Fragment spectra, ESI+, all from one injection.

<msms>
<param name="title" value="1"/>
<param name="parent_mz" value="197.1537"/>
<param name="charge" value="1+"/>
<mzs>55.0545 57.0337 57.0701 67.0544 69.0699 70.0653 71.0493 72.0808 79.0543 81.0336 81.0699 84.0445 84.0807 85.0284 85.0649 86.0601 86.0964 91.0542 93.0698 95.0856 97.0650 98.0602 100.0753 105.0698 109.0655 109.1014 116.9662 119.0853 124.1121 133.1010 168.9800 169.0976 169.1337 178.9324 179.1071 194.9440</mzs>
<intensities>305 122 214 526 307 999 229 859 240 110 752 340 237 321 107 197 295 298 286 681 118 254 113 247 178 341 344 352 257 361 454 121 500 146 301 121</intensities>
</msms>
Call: By mass alone: 169.1337 C9H17N2O+, 124.1121 C8H14N+, 109.1014 C8H13+, 97.0650 C6H9O+, 95.0856 C7H11+, 93.0698 C7H9+, 85.0649 C5H9O+, 85.0284 C4H5O2+, 81.0699 C6H9+, 81.0336 C5H5O+, 79.0543 C6H7+, 71.0493 C4H7O+, 69.0699 C5H9+, 67.0544 C5H7+, 57.0701 C4H9+, 57.0337 C3H5O+, 55.0545 C4H7+. No confident formula. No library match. Eluted at 1.1 min.

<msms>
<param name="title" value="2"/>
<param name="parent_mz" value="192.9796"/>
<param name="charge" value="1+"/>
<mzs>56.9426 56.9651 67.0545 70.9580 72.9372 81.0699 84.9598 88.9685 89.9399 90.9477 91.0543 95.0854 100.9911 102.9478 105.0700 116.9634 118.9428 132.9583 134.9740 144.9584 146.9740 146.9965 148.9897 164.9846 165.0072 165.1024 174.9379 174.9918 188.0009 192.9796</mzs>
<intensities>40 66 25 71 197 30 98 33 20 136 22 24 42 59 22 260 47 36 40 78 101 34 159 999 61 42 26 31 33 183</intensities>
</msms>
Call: Probably not a sample metabolite as such: iron adduct ion, FeC4H9O5+. Estimated probability 0.93. Eluted at 1.0 min.

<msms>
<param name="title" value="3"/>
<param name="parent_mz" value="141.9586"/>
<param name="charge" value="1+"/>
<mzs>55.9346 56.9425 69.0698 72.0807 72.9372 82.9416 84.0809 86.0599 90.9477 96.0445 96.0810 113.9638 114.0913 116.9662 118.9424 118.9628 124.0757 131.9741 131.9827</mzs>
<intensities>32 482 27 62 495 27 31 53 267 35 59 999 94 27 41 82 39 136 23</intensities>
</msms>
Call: Reads as inorganic or metal-containing ion. Estimated probability 0.80. Eluted at 1.1 min.

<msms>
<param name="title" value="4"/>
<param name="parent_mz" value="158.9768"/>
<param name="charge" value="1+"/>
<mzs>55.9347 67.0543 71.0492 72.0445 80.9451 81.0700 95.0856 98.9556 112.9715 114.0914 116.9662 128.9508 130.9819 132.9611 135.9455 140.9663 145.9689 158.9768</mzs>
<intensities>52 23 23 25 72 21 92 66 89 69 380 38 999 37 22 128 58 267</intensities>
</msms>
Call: Reads as inorganic or metal-containing ion. This scan alone may not settle the call. Estimated probability 0.78. Eluted at 0.9 min.

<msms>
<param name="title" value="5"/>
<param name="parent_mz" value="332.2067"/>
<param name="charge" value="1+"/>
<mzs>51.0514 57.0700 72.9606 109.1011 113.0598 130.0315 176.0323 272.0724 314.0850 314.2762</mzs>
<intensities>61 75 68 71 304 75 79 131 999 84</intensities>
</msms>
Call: Best ion formula, uncertain: C16H30NO6+. This scan alone may not settle the call. Eluted at 0.9 min.

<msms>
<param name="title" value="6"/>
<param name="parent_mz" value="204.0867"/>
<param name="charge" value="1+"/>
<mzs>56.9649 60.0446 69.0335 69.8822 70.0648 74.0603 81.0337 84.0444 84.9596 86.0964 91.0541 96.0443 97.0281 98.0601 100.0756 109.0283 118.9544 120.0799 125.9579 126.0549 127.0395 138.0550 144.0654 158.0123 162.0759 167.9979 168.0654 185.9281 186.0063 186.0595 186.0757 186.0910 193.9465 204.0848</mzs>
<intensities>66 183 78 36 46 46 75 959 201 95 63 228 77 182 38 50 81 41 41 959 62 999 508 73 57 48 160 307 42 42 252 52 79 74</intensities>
<annotation>"" "C2H6NO+" "C4H5O+" "" "C4H8N+" "C3H8NO+" "C5H5O+" "C4H6NO+" "" "C5H12N+" "C7H7+" "C5H6NO+" "C5H5O2+" "C5H8NO+" "" "C6H5O2+ (C2H9NO3 lost)" "" "" "" "C6H8NO2+ (C2H6O3 lost)" "C6H7O3+ (C2H7NO2 lost)" "C7H8NO2+ (CH6O3 lost)" "C6H10NO3+ (C2H4O2 lost)" "" "C6H12NO4+ (C2H2O lost)" "" "C8H10NO3+ (2 H2O lost)" "" "" "" "C8H12NO4+ (H2O lost)" "" "" "precursor"</annotation>
</msms>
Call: [M+H-H2O]+ of C8H15NO6; probably N-acetylglucosamine, CC(=O)NC1C(O)OC(CO)C(O)C1O or a near isomer. Likely class: Organooxygen compounds. Estimated probability 0.76. Eluted at 1.1 min.
Possible structures for C8H15NO6 [M+H-H2O]+ (probability): N-acetylglucosamine, CC(=O)NC1C(O)OC(CO)C(O)C1O: 32%; N-Acetyl-D-Mannosamine, CC(=O)NC(C=O)C(O)C(O)C(O)CO: 5%; none of these: 63%

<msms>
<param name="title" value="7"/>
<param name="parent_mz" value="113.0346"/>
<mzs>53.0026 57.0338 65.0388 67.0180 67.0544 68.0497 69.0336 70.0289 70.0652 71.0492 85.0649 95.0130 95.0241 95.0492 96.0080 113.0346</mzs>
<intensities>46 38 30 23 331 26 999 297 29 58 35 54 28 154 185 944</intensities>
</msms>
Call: [M+H]+ of C4H4N2O2; best candidate, uncertain: Uracil, O=c1cc[nH]c(=O)[nH]1. Eluted at 0.9 min.

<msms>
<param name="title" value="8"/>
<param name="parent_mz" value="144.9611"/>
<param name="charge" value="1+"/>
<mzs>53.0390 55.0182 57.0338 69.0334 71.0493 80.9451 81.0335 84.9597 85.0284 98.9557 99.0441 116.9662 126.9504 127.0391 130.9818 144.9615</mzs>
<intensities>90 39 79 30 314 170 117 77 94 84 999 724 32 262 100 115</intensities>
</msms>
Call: Mass differences fit CO to 116.9662, CH2O2 + H2O to 80.9451. No confident formula. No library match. Eluted at 1.0 min.

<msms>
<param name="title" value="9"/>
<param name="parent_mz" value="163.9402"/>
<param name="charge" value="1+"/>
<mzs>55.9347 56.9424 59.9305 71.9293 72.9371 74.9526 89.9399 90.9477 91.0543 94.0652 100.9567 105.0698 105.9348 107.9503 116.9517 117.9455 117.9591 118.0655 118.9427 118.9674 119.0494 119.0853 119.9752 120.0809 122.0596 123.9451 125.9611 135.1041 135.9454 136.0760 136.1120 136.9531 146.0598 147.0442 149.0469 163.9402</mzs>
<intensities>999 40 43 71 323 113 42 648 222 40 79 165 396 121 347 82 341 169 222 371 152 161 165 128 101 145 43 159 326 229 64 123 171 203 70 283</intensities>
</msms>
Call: Reads as inorganic or metal-containing ion. Estimated probability 0.80. Eluted at 1.1 min.

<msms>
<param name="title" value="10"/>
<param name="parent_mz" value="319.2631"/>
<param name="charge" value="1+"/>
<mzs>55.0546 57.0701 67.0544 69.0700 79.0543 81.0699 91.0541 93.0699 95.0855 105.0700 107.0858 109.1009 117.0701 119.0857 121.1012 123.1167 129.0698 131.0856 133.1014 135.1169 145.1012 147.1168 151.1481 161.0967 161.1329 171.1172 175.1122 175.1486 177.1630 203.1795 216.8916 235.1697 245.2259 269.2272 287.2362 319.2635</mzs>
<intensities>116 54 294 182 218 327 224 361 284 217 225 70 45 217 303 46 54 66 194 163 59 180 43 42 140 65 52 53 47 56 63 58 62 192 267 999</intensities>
<annotation>"C4H7+" "C4H9+" "C5H7+" "C5H9+" "C6H7+" "C6H9+" "C7H7+" "C7H9+" "C7H11+" "C8H9+" "C8H11+" "C8H13+" "C9H9+" "C9H11+" "C9H13+" "C9H15+" "C10H9+" "C10H11+" "C10H13+" "C10H15+" "C11H13+" "C11H15+" "C11H19+" "C11H13O+" "C12H17+" "C13H15+" "C12H15O+" "C13H19+" "C13H21+" "C15H23+" "" "C15H23O2+ (C6H12 lost)" "C18H29+ (C3H6O2 lost)" "C20H29+ (CH6O2 lost)" "C20H31O+ (CH4O lost)" "precursor"</annotation>
</msms>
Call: A weak lead: FA 20:3;O methyl ester, C21H36O3, [M+H-H2O]+. Estimated probability 0.73. Eluted at 0.9 min.

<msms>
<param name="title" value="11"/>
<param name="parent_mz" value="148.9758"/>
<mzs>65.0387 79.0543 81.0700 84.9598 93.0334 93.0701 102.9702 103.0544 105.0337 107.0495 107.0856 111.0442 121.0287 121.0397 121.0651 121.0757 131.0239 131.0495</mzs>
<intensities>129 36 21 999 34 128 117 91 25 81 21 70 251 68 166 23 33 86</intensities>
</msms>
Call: Mass differences fit CH2O2 to 102.9702, CH2O2 + H2O to 84.9598. No confident formula. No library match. Eluted at 1.2 min.

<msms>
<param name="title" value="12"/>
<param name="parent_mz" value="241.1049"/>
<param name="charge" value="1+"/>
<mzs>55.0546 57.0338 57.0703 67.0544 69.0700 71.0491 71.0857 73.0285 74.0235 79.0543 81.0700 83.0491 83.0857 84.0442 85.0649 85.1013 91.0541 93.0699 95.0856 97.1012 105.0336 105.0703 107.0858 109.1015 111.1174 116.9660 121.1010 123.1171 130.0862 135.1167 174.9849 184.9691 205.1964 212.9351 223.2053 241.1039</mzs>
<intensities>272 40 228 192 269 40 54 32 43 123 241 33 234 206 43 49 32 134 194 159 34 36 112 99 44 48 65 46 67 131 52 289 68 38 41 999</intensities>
<annotation>"C4H7+" "C3H5O+" "C4H9+" "C5H7+" "C5H9+" "C4H7O+" "C5H11+" "C3H5O2+" "" "C6H7+" "C6H9+" "C5H7O+" "C6H11+" "" "C5H9O+" "C6H13+" "C7H7+" "C7H9+" "C7H11+" "C7H13+" "C7H5O+" "C8H9+" "C8H11+" "C8H13+" "C8H15+" "" "C9H13+" "C9H15+" "" "" "" "" "" "" "" "precursor"</annotation>
</msms>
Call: Best ion formula, uncertain: C10H18NaO5+. Estimated probability 0.71. Eluted at 1.2 min.

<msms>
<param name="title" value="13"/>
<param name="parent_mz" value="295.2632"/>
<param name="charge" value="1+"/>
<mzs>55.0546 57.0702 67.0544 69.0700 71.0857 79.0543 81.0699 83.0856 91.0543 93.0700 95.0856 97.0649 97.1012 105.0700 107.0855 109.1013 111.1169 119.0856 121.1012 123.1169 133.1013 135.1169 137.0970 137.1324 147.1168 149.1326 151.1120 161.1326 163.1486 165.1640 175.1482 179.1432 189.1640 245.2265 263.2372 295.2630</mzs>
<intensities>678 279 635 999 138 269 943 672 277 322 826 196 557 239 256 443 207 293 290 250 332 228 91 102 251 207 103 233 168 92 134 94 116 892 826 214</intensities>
<annotation>"C4H7+" "C4H9+" "C5H7+" "C5H9+" "C5H11+" "C6H7+" "C6H9+" "C6H11+" "C7H7+" "C7H9+" "C7H11+" "C6H9O+" "C7H13+" "C8H9+" "C8H11+" "C8H13+" "C8H15+" "C9H11+" "C9H13+" "C9H15+" "C10H13+" "C10H15+" "C9H13O+" "C10H17+" "C11H15+" "C11H17+" "C10H15O+" "C12H17+" "C12H19+" "C12H21+" "" "C12H19O+" "" "C18H29+ (CH6O2 lost)" "C18H31O+ (CH4O lost)" "precursor"</annotation>
</msms>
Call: A weak lead: FA 18:1;O methyl ester, C19H36O3, [M+H-H2O]+. Estimated probability 0.66. Eluted at 0.9 min.

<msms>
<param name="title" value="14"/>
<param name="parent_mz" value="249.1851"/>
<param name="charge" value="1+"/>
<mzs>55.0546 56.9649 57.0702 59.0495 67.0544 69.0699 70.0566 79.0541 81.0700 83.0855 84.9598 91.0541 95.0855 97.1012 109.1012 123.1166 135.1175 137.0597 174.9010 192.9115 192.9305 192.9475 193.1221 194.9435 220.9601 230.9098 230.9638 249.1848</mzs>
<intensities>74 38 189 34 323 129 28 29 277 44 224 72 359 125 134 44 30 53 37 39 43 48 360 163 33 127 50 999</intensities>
<annotation>"C4H7+" "" "C4H9+" "C3H7O+" "C5H7+" "C5H9+" "" "C6H7+" "C6H9+" "C6H11+" "" "C7H7+" "C7H11+" "C7H13+" "C8H13+" "C9H15+" "C10H15+" "C8H9O2+" "" "" "" "" "C12H17O2+ (C4H8 lost)" "" "" "" "" "precursor"</annotation>
</msms>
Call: Ion C16H25O2+, likely [M+H]+ of C16H24O2; structure open. Estimated probability 0.80. Eluted at 1.0 min.
Possible structures for C16H24O2 [M+H]+ (probability): 3',5'-Bis(tert-butyl)-4'-hydroxyacetophenone, CC(=O)c1cc(C(C)(C)C)c(O)c(C(C)(C)C)c1: 15%; 1-(3,5-ditert-butyl-2-hydroxyphenyl)ethanone, CC(=O)c1cc(C(C)(C)C)cc(C(C)(C)C)c1O: 5%; none of these: 80%

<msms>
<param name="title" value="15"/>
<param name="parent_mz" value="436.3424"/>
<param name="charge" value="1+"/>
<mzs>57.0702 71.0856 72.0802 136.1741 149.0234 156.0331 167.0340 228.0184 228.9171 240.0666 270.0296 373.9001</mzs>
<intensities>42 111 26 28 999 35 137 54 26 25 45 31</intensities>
<annotation>"C4H9+" "C5H11+" "" "" "C8H5O3+" "" "C8H7O4+" "" "" "" "" ""</annotation>
</msms>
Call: Ion C26H46NO4+, likely [M+NH4]+ of C26H42O4; structure open. Likely class: Benzene and substituted derivatives. Estimated probability 0.92. Eluted at 1.0 min.
Possible structures for C26H42O4 [M+NH4]+ (probability): Dinonyl phthalate, CCCCCCCCCOC(=O)c1ccccc1C(=O)OCCCCCCCCC: 11%; Octyl decyl phthalate, CCCCCCCCCCOC(=O)c1ccccc1C(=O)OCCCCCCCC: 5%; 1-O-heptyl 2-O-undecyl benzene-1,2-dicarboxylate, CCCCCCCCCCCOC(=O)c1ccccc1C(=O)OCCCCCCC: 4%; bis(2-ethylheptyl) benzene-1,2-dicarboxylate, CCCCCC(CC)COC(=O)c1ccccc1C(=O)OCC(CC)CCCCC: 3%; none of these: 77%

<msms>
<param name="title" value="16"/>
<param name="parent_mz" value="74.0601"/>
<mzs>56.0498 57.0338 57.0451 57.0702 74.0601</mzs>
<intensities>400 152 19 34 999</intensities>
<annotation>"C3H6N+ (H2O lost)" "C3H5O+ (NH3 lost)" "" "" "precursor"</annotation>
</msms>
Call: [M+H]+ of C3H7NO; best candidate, uncertain: Aminoacetone, CC(=O)CN. Estimated probability 0.52. Eluted at 1.0 min.
Possible structures for C3H7NO [M+H]+ (probability): Aminoacetone, CC(=O)CN: 52%; none of these: 48%

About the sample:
Mass spectrometer: Q Exactive
Sample: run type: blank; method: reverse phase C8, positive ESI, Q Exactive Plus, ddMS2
Project: Mice GIMap Large-Intestine Positive
Repository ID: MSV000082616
